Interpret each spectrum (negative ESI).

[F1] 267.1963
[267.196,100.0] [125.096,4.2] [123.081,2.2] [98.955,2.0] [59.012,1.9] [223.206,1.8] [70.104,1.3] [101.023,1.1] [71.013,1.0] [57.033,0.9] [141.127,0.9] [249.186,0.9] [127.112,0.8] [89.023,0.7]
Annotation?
Composition C16H27O3-; not identified further. Collision energy 27.5.

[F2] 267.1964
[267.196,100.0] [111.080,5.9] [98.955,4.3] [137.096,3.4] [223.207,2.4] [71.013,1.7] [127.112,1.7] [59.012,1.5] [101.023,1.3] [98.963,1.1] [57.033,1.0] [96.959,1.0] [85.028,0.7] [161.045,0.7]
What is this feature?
Best ion formula, uncertain: C16H27O3-. The call may need more than this one scan. Collision energy 27.5.

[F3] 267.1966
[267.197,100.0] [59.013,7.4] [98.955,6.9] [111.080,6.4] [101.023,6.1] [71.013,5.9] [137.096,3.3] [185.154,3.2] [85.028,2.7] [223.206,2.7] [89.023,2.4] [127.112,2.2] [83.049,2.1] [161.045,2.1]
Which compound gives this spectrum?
Composition C16H27O3-; not identified further. Collision energy 27.5.

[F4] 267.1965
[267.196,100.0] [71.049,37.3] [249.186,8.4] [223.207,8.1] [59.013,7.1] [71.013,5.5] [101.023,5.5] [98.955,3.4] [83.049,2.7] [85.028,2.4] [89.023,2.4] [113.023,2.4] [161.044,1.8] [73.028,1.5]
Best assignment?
Composition C16H27O3-; not identified further. Collision energy 27.5.

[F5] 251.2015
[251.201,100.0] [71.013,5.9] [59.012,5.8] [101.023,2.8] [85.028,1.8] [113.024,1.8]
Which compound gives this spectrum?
Composition C16H27O2-; not identified further. Collision energy 27.5.

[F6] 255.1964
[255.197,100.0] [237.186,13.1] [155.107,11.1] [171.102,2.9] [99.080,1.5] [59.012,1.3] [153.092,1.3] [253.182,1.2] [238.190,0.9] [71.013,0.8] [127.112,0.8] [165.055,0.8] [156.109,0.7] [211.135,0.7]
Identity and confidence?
C15H27O3-; most likely C15H28O3 as [M-H]-. No structure assigned. Collision energy 27.5.

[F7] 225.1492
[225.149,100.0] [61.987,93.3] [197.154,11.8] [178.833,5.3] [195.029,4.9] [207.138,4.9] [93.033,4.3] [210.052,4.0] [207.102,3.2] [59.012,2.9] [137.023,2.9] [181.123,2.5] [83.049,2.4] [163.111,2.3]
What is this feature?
Best ion formula, uncertain: C13H21O3-. The call may need more than this one scan. Collision energy 27.5.

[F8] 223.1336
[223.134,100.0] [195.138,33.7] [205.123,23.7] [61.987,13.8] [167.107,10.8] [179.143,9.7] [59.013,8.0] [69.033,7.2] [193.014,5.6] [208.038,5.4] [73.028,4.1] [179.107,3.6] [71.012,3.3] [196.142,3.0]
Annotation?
Best ion formula, uncertain: C13H19O3-. The call may need more than this one scan. Confidence 0.66. Collision energy 27.5.
Peak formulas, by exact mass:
  m/z 167.107 C10H15O2- loss of C3H4O
  m/z 179.143 C12H19O- loss of CO2
  m/z 195.138 C12H19O2- loss of CO
  m/z 205.123 C13H17O2- loss of H2O
  m/z 223.134 C13H19O3- (precursor)

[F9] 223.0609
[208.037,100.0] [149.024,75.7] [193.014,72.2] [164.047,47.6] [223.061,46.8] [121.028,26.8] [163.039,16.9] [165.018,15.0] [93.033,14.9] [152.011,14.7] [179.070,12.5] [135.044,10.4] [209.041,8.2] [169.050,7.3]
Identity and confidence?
Best ion formula, uncertain: C11H11O5-. The call may need more than this one scan. Collision energy 27.5.

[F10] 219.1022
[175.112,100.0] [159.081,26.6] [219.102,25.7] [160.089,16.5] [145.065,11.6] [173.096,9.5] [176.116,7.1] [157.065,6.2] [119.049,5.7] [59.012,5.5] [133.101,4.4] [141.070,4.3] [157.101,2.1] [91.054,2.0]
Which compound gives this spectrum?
Mass differences fit CO2 to 175.112, C2H4O2 to 159.081. Fragments with one fitting formula: 160.089 C9H10N3-. Collision energy 27.5.

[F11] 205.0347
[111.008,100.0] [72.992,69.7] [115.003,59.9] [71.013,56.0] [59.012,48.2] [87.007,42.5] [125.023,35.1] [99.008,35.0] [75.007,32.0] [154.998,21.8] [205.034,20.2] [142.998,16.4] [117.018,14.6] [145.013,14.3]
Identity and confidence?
Best ion formula, uncertain: C7H9O7-. The call may need more than this one scan. Collision energy 27.5.

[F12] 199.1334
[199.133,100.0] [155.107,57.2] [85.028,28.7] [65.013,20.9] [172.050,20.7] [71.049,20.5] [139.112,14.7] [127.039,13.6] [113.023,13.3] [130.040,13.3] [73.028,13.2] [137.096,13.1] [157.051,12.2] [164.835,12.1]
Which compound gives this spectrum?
Mass differences fit C2H4O2 to 139.112. Collision energy 27.5.

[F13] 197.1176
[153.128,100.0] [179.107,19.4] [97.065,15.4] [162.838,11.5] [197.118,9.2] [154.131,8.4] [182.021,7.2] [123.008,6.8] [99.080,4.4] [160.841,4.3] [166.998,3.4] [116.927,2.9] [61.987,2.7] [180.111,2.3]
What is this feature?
Mass differences fit H2O to 179.107, CO2 to 153.128. Collision energy 27.5.

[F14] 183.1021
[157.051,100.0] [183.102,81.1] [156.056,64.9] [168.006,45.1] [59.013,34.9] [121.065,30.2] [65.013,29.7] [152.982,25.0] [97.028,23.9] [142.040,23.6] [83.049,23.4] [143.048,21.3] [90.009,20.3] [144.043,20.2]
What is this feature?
Unassigned. Collision energy 27.5.

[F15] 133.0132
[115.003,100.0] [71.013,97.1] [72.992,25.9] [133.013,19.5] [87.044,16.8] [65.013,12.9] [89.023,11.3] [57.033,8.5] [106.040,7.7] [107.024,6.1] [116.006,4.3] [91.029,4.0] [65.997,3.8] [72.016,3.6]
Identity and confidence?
Mass differences fit H2O to 115.003, CO2 to 89.023, C2H4O2 to 72.992. Collision energy 27.5.

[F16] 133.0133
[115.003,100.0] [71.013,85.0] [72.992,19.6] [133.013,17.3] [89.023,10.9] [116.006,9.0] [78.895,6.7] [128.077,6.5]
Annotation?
Mass differences fit H2O to 115.003, CO2 to 89.023, C2H4O2 to 72.992. Collision energy 27.5.

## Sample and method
Source given for the study: Opuntia dillenii
Mass spectrometer: Q Exactive
Study: Reference metabolome of Opuntia dillenii, several tissues, redundant spectra removed
